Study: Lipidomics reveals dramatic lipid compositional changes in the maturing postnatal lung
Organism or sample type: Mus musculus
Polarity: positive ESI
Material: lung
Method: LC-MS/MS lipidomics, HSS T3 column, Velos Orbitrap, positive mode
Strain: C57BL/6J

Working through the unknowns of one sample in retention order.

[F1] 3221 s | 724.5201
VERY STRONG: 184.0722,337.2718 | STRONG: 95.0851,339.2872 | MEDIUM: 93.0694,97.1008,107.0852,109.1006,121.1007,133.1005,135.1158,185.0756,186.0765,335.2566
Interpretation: Ion formula probably C41H75NO7P+. Class: Glycerophospholipids. A better scan would help confirm this.
Annotated peaks: 93.0694 C7H9+ | 95.0851 C7H11+ | 97.1008 C7H13+ | 107.0852 C8H11+ | 109.1006 C8H13+ | 121.1007 C9H13+ | 133.1005 C10H13+ | 135.1158 C10H15+ | 184.0722 C5H15NO4P+ | 335.2566 C21H35O3+ | 337.2718 C21H37O3+ | 339.2872 C21H39O3+

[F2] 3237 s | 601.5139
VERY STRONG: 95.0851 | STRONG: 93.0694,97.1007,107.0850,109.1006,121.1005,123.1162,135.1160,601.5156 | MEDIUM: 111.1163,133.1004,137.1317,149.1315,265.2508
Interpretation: Ion C39H69O4+, likely [M+H-H2O]+ of C39H70O5; structure open.
Annotated peaks: 93.0694 C7H9+ | 95.0851 C7H11+ | 97.1007 C7H13+ | 107.0850 C8H11+ | 109.1006 C8H13+ | 111.1163 C8H15+ | 121.1005 C9H13+ | 123.1162 C9H15+ | 133.1004 C10H13+ | 135.1160 C10H15+ | 137.1317 C10H17+ | 149.1315 C11H17+ | 265.2508 C18H33O+ | 601.5156 precursor

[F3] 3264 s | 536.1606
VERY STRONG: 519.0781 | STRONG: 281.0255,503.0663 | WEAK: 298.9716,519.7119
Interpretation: Likely siloxane background ion. A better scan would help confirm this.

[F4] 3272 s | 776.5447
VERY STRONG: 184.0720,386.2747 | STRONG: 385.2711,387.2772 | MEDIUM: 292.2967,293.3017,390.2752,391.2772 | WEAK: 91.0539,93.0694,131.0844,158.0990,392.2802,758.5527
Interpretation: Ion formula probably C45H77NO7P+. The selected precursor is its M+2 isotope peak.

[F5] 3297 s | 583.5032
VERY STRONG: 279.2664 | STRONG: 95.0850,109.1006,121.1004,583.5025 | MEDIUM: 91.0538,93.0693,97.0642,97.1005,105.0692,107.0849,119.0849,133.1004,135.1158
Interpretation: Ion formula probably C39H67O3+.
Annotated peaks: 91.0538 C7H7+ | 93.0693 C7H9+ | 95.0850 C7H11+ | 97.0642 C6H9O+ | 97.1005 C7H13+ | 105.0692 C8H9+ | 107.0849 C8H11+ | 109.1006 C8H13+ | 119.0849 C9H11+ | 121.1004 C9H13+ | 133.1004 C10H13+ | 135.1158 C10H15+ | 279.2664 C19H35O+ | 583.5025 precursor

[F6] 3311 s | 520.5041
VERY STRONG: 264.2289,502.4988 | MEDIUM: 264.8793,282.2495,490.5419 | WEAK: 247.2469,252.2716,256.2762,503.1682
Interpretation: Ion formula C34H66NO2+; adduct and structure open. A better scan would help confirm this. Much of the strong signal is not assigned to this ion.

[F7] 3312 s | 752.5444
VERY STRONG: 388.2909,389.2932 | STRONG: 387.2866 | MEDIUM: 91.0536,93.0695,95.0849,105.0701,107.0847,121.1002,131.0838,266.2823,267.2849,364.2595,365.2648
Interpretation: Ion formula probably C43H77NO7P+. The selected precursor is its M+2 isotope peak.

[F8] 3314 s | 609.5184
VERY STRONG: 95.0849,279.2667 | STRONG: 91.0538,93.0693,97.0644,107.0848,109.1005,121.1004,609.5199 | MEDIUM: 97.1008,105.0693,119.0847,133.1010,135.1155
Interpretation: Candidate ion formulas, none certain: C41H69O3+, score 0.72. Top candidate: [M+H]+ of C41H68O3. Under C41H69O3+: fragments: 279.2667 C19H35O+, 135.1155 C10H15+, 133.1010 C10H13+, 121.1004 C9H13+, 119.0847 C9H11+, 109.1005 C8H13+, 107.0848 C8H11+, 105.0693 C8H9+, 97.1008 C7H13+, 97.0644 C6H9O+, 95.0849 C7H11+, 93.0693 C7H9+, 91.0538 C7H7+. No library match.

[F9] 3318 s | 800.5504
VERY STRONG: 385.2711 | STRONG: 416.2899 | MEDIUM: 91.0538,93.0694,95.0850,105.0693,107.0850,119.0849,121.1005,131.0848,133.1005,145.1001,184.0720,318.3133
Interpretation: Ion formula probably C47H79NO7P+.
Annotated peaks: 91.0538 C7H7+ | 93.0694 C7H9+ | 95.0850 C7H11+ | 105.0693 C8H9+ | 107.0850 C8H11+ | 119.0849 C9H11+ | 121.1005 C9H13+ | 131.0848 C10H11+ | 133.1005 C10H13+ | 145.1001 C11H13+ | 184.0720 C5H15NO4P+ | 318.3133 C22H40N+ | 416.2899 C22H43NO4P+

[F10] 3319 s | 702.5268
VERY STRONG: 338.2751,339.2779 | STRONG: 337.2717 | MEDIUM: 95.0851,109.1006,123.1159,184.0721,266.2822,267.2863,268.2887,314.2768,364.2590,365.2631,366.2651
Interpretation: Ion formula probably C39H75NO7P+. The selected precursor is its M+2 isotope peak.

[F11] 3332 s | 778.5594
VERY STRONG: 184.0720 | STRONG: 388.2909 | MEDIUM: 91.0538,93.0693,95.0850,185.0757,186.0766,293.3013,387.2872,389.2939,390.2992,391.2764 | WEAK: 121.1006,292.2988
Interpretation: Ion formula probably C45H79NO7P+. The selected precursor is its M+2 isotope peak.

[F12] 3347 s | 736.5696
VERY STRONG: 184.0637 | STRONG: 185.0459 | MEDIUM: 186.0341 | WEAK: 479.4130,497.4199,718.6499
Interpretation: Candidate ion formulas, none certain: C40H84NO6P2+, score 0.15. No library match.

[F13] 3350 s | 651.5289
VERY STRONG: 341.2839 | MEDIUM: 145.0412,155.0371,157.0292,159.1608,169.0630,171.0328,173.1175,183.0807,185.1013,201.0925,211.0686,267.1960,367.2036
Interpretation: Ion formula C43H71O4+; adduct and structure open. A better scan would help confirm this.

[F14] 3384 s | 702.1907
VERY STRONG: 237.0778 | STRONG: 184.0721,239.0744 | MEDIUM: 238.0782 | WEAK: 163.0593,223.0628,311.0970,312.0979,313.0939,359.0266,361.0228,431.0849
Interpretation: No confident formula. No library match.

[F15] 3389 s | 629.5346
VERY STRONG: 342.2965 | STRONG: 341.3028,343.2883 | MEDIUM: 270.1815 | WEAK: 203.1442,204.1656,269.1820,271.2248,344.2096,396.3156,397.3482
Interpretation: Ion formula probably C41H71O4+. The selected precursor is its M+2 isotope peak.

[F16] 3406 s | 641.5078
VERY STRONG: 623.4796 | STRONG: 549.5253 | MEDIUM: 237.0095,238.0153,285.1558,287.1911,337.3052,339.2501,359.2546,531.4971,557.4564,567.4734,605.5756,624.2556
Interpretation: Ion formula C41H69O5+; adduct and structure open. A better scan would help confirm this. Much of the strong signal is not assigned to this ion.

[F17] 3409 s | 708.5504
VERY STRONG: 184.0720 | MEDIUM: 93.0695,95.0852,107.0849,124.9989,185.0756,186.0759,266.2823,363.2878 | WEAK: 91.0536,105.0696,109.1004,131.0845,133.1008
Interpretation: Fragments with one fitting formula: 107.0849 C8H11+, 95.0852 C7H11+, 93.0695 C7H9+. No confident formula. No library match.

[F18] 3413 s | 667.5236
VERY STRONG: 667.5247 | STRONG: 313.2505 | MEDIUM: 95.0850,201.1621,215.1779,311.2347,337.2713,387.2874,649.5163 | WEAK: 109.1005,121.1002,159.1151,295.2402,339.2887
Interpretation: Ion formula probably C43H71O5+. Class: Glycerolipids.
Annotated peaks: 95.0850 C7H11+ | 109.1005 C8H13+ | 121.1002 C9H13+ | 159.1151 C12H15+ | 201.1621 C15H21+ | 215.1779 C16H23+ | 295.2402 C22H31+ | 311.2347 C22H31O+ | 313.2505 C22H33O+ | 337.2713 C21H37O3+ | 339.2887 C21H39O3+ | 387.2874 C25H39O3+ | 649.5163 C43H69O4+ (loss of H2O) | 667.5247 precursor

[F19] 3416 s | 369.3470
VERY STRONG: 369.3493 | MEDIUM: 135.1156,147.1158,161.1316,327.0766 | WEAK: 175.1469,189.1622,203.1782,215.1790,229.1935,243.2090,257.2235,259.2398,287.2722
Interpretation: Ion formula probably C27H45+. Possibly formed in the source.
Annotated peaks: 135.1156 C10H15+ | 147.1158 C11H15+ | 161.1316 C12H17+ | 175.1469 C13H19+ | 189.1622 C14H21+ | 203.1782 C15H23+ | 215.1790 C16H23+ | 229.1935 C17H25+ | 243.2090 C18H27+ | 259.2398 C19H31+ | 287.2722 C21H35+ (loss of C6H10) | 369.3493 precursor

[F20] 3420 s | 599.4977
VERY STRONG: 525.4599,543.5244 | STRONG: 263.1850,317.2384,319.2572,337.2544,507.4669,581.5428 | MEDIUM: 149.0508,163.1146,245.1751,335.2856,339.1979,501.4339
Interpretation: Ion formula probably C39H67O4+. A better scan would help confirm this. Much of the strong signal is not assigned to this ion.

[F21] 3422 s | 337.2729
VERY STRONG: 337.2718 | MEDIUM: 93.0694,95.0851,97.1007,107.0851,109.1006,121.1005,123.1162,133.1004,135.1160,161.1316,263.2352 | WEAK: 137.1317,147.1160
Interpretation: Probably MG 18:2, C21H38O4, as [M+H-H2O]+.
Annotated peaks: 93.0694 C7H9+ | 95.0851 C7H11+ | 97.1007 C7H13+ | 107.0851 C8H11+ | 109.1006 C8H13+ | 121.1005 C9H13+ | 123.1162 C9H15+ | 133.1004 C10H13+ | 135.1160 C10H15+ | 137.1317 C10H17+ | 147.1160 C11H15+ | 161.1316 C12H17+ | 263.2352 C18H31O+ (loss of C3H6O2) | 337.2718 precursor

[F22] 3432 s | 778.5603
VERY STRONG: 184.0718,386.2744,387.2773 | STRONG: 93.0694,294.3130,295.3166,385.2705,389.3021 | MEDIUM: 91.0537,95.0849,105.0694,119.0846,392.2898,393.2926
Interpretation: Ion formula probably C45H79NO7P+. The selected precursor is its M+2 isotope peak.

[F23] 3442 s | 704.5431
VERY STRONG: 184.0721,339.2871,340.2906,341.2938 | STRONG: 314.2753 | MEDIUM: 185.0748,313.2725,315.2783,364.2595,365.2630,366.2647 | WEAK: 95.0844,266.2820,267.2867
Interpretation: Ion formula probably C39H77NO7P+. The selected precursor is its M+2 isotope peak.

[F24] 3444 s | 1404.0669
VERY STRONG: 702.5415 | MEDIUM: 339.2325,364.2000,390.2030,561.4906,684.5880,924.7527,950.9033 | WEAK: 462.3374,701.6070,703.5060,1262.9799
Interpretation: Ion formula C78H153N2O14P2+; adduct and structure open. This ion alone may not settle the call. Much of the strong signal is not assigned to this ion.

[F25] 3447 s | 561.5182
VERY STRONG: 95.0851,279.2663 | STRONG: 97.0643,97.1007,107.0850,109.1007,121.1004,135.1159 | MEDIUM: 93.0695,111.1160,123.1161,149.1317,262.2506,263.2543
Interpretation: Ion C37H69O3+, likely [M+H]+ of C37H68O3; structure open.
Annotated peaks: 93.0695 C7H9+ | 95.0851 C7H11+ | 97.0643 C6H9O+ | 97.1007 C7H13+ | 107.0850 C8H11+ | 109.1007 C8H13+ | 111.1160 C8H15+ | 121.1004 C9H13+ | 123.1161 C9H15+ | 135.1159 C10H15+ | 149.1317 C11H17+ | 279.2663 C19H35O+

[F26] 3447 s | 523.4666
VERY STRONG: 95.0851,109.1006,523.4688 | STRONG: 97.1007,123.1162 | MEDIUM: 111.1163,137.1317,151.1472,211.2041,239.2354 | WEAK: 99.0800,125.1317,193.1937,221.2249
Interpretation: Ion formula probably C33H63O4+.
Annotated peaks: 95.0851 C7H11+ | 97.1007 C7H13+ | 109.1006 C8H13+ | 111.1163 C8H15+ | 123.1162 C9H15+ | 137.1317 C10H17+ | 151.1472 C11H19+ | 193.1937 C14H25+ | 211.2041 C14H27O+ | 239.2354 C16H31O+ | 523.4688 precursor

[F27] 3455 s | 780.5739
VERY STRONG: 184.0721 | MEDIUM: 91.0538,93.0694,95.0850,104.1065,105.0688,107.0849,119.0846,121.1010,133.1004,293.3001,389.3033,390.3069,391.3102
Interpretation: Fragments with one fitting formula: 133.1004 C10H13+, 121.1010 C9H13+, 119.0846 C9H11+, 107.0849 C8H11+, 105.0688 C8H9+, 104.1065 C5H14NO+, 95.0850 C7H11+, 93.0694 C7H9+, 91.0538 C7H7+. No confident formula. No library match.

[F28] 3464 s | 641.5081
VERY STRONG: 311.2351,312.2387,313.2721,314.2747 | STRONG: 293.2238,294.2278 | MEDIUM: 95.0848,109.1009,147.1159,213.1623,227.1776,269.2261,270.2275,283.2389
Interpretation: Ion formula probably C41H69O5+.
Annotated peaks: 95.0848 C7H11+ | 109.1009 C8H13+ | 147.1159 C11H15+ | 213.1623 C16H21+ | 227.1776 C17H23+ | 269.2261 C20H29+ | 293.2238 C22H29+ | 311.2351 C22H31O+ | 313.2721 C19H37O3+

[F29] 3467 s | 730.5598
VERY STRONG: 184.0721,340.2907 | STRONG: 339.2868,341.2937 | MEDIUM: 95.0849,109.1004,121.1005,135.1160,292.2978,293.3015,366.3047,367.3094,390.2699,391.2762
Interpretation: Fragments with one fitting formula: 135.1160 C10H15+, 121.1005 C9H13+, 109.1004 C8H13+, 95.0849 C7H11+. No confident formula. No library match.
